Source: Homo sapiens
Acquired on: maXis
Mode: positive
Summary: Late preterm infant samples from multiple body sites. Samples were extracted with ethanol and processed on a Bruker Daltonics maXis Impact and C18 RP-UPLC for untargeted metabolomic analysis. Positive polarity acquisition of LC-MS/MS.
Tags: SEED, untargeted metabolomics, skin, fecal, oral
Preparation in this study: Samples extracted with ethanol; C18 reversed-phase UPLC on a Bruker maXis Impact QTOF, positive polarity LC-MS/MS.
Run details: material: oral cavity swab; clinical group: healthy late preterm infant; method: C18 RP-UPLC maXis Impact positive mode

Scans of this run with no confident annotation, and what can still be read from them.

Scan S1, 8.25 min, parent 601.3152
159.020(1) 177.030(3) [C4H11NaO4P+] 179.069(13) [C8H12NaO3+] 180.073(1) 197.079(2) [C8H14NaO4+] 213.030(1) 215.045(1) 231.040(1) 241.026(1) 259.036(15) 260.039(2) 287.104(1) 315.099(38) 316.102(6) 317.107(1) 369.111(1) 371.124(1) 397.107(1) 415.114(1) 425.176(1) 427.188(2) [C19H33NaO7P+] 443.182(4) [C19H33NaO8P+] 444.188(1) 445.199(2) 471.178(10) [C20H33NaO9P+] 472.180(2) 489.190(1) 499.247(11) 500.249(3) 501.261(5) 502.265(1) 527.242(16) [C24H41NaO9P+ loss of C4H10O] 528.246(4) 545.252(16) [C24H43NaO10P+ loss of C4H8] 546.256(4) 601.315(100) [C28H51NaO10P+ precursor]
Call: Ion C28H51NaO10P+, likely [M+Na]+ of C28H51O10P; structure open. This scan alone may not settle the call. Confidence 0.78.

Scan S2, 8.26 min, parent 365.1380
137.098(5) [C9H13O+] 215.020(5) 243.098(10) [C13H16NaO3+] 365.139(100) [C20H22NaO5+ precursor]
Call: Ion C20H22NaO5+, likely [M+Na]+ of C20H22O5; structure open. This scan alone may not settle the call. Confidence 0.84.
Ranked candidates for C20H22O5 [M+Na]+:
  23% Di(propylene glycol) dibenzoate, CC(COCC(C)OC(=O)c1ccccc1)OC(=O)c1ccccc1
  16% 2-(2-benzoyloxypropoxy)propyl benzoate, CC(COC(=O)c1ccccc1)OCC(C)OC(=O)c1ccccc1
  12% 3-(3-benzoyloxypropoxy)propyl benzoate, O=C(OCCCOCCCOC(=O)c1ccccc1)c1ccccc1
  5% 2-(1-benzoyloxypropan-2-yloxy)propyl benzoate, CC(COC(=O)c1ccccc1)OC(C)COC(=O)c1ccccc1
  44% something else

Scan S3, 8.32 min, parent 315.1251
105.034(35) [C7H5O+] 106.040(3) 149.061(100) [C9H9O2+] 150.064(12)
Call: [M+H]+ of C18H18O5; probably Diethylene glycol dibenzoate, O=C(OCCOCCOC(=O)c1ccccc1)c1ccccc1 or a near isomer. Confidence 0.89.
Ranked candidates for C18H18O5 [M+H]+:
  45% Diethylene glycol dibenzoate, O=C(OCCOCCOC(=O)c1ccccc1)c1ccccc1
  55% something else

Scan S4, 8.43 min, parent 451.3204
123.119(7) [C9H15+] 135.120(6) 143.071(6) [C7H11O3+] 191.176(6) 283.264(10) [C18H35O2+] 407.333(8) [C29H43O+ loss of CO2] 435.322(6) 449.289(7) 451.320(100) [C30H43O3+ precursor]
Call: Best ion formula, uncertain: C30H43O3+. This scan alone may not settle the call. Confidence 0.72.

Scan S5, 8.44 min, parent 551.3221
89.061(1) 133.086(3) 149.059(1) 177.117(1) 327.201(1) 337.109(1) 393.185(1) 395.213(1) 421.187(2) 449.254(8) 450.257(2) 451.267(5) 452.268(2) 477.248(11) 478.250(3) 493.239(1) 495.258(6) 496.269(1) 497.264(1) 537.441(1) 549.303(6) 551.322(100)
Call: Losses from the precursor: C4H8 to 495.258. Small ions: 89.061 C4H9O2+.

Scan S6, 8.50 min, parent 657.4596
133.088(1) 309.283(1) [C20H37O2+] 310.284(1) 311.285(1) 337.109(1) 339.113(1) 655.459(1) 657.459(100) [C34H66NaO10+ precursor]
Call: Ion C34H66NaO10+, likely [M+Na]+ of C34H66O10; structure open. This scan alone may not settle the call. Confidence 0.80.
Ranked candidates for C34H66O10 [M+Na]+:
  42% CCCCCCCCC=CCCCCCCCC(=O)OCCOCCOCCOCCOCCOCCOCCOCCO
  58% something else

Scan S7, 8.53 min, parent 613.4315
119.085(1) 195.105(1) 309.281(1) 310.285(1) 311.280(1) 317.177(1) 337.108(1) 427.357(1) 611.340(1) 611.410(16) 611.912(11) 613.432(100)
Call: Best ion formula, uncertain: C32H62NaO9+. Another ion of the same compound would help confirm this.

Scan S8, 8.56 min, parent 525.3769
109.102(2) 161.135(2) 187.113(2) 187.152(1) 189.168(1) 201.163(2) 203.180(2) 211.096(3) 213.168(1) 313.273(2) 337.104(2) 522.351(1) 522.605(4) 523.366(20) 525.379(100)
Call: Ion C28H54NaO7+, likely [M+Na]+ of C28H54O7; structure open.

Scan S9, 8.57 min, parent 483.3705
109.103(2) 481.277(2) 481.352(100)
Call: Formula candidates: C28H51O6+ (75% of fragment height).

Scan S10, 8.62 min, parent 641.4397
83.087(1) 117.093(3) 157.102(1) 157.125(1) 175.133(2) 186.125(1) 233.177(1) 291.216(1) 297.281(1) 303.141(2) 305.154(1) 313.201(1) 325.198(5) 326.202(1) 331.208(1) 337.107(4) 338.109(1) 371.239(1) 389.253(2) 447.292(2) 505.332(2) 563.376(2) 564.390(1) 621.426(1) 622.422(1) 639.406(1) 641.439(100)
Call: Small ions: 157.125 C9H17O2+, 83.087 C6H11+.

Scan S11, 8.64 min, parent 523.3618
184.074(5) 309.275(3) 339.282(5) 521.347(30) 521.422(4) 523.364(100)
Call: Best ion formula, uncertain: C28H52NaO7+. This scan alone may not settle the call.

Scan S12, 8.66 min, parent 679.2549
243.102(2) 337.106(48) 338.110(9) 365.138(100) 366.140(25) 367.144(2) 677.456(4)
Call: Formula candidates: C40H39O10+ (81% of fragment height).

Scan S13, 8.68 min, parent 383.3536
67.057(9) 81.072(9) [C6H9+] 109.102(100) [C8H13+] 110.105(7) 147.117(5) [C11H15+] 381.334(18)
Call: Ion C24H47O3+, likely [M+H]+ of C24H46O3; structure open. Confidence 0.81.

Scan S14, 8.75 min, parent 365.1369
67.056(4) [C5H7+] 69.069(4) [C5H9+] 81.070(9) [C6H9+] 83.087(10) [C6H11+] 91.055(5) [C7H7+] 93.070(9) [C7H9+] 95.084(9) [C7H11+] 97.103(9) [C7H13+] 105.071(16) [C8H9+] 109.102(18) [C8H13+] 117.070(10) [C9H9+] 119.086(12) [C9H11+] 121.101(9) [C9H13+] 123.118(11) 129.072(4) [C10H9+] 131.086(14) [C10H11+] 133.103(27) [C10H13+] 135.118(9) [C10H15+] 143.085(6) [C11H11+] 144.098(6) 145.102(52) [C11H13+] 147.117(26) [C11H15+] 149.026(6) 149.134(4) 157.104(11) [C12H13+] 159.117(58) [C12H15+] 160.120(6) 161.132(10) 165.160(4) 173.134(14) 185.131(7) [C14H17+] 199.147(8) 213.163(11) 243.100(9) [C15H15O3+] 255.215(5) 365.137(100) [C22H21O5+ precursor]
Call: Best ion formula, uncertain: C22H21O5+. Confidence 0.64.

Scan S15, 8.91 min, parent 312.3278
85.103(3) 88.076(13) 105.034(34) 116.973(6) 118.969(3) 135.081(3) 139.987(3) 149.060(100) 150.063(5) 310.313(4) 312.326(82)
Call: Ion formula C20H42NO+; adduct and structure open. This scan alone may not settle the call.

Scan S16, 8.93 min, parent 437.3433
95.087(3) [C7H11+] 107.086(2) [C8H11+] 109.100(4) [C8H13+] 119.087(2) [C9H11+] 121.101(3) [C9H13+] 123.083(2) 123.117(4) [C9H15+] 135.081(2) [C9H11O+] 135.116(6) [C10H15+] 137.133(4) [C10H17+] 147.117(2) [C11H15+] 149.097(6) [C10H13O+] 149.133(4) [C11H17+] 159.117(2) [C12H15+] 161.134(3) [C12H17+] 163.149(2) [C12H19+] 173.131(2) 175.150(2) [C13H19+] 177.164(3) [C13H21+] 187.149(3) [C14H19+] 189.128(1) [C13H17O+] 189.163(3) [C14H21+] 191.180(3) [C14H23+] 215.180(3) [C16H23+] 217.160(2) [C15H21O+] 233.189(5) [C16H25O+] 235.171(6) [C15H23O2+] 243.213(2) [C18H27+] 269.229(2) [C20H29+] 285.221(1) [C20H29O+] 287.238(11) [C20H31O+] 303.223(2) 405.353(2) 419.336(3) [C30H43O+ loss of H2O] 423.363(5) 437.343(100) [C30H45O2+ precursor]
Call: Best ion formula, uncertain: C30H45O2+. Confidence 0.88.
